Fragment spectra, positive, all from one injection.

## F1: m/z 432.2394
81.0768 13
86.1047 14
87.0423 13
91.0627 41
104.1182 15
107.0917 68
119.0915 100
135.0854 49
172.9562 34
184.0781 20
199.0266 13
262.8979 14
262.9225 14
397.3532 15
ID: Tentative composition C24H34NO6+. This ion alone may not settle the call. Some main peaks are unassigned, so the spectrum may be mixed. Retention time: 2.8 min.

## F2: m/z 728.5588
81.0781 7
86.1049 32
95.0921 6
107.0918 3
109.1086 5
119.0912 3
120.9708 3
125.0062 27
135.1249 5
184.0774 100 C12H10NO+
308.3003 4
312.3228 2
337.2833 3
339.2934 13
ID: C41H79NO7P+; most likely C41H78NO7P as [M+H]+. No structure assigned. Confidence 0.75. Retention time: 4.9 min.

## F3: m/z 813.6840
86.1038 20
104.1136 3
125.0052 14
184.0779 100 C12H10NO+
185.0812 5
ID: C47H94N2O6P+; most likely C47H93N2O6P as [M+H]+. No structure assigned. Confidence 0.90. Retention time: 5.6 min.

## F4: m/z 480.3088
79.0614 25
81.0774 23
83.0913 12
95.0944 10
97.1073 14
121.1074 14
149.1349 10
210.9295 11
337.2798 10
339.2525 13 C20H35O4+ (C3H12NO3P lost)
339.2915 100 C21H39O3+ (C2H8NO4P lost)
340.2987 43
404.3463 21
429.8350 13
ID: Tentative composition C23H47NO7P+. Confidence 0.83. Retention time: 3.0 min.

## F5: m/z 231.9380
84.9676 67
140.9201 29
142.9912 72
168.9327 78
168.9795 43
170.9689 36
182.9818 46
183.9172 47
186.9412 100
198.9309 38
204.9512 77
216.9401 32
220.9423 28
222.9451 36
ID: No formula scored well. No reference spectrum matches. Retention time: 1.5 min.

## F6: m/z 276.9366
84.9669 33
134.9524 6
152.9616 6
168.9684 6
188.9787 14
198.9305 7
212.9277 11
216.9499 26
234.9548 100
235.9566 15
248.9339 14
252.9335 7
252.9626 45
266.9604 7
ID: Reads as inorganic or metal-containing ion. This scan alone may not settle the call. Confidence 0.75. Retention time: 0.6 min.

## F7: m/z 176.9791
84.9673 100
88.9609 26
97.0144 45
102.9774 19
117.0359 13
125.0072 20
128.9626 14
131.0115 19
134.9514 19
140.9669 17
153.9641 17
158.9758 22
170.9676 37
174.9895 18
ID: Neutral losses: HPO3 to 97.0144. No formula scored well. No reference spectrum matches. Retention time: 0.7 min.

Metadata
Acquired on: impact
Method: organic extract, LC-MS positive
Run type: blank
Dataset: Leishmania major ear infection Apr 2017
Accession: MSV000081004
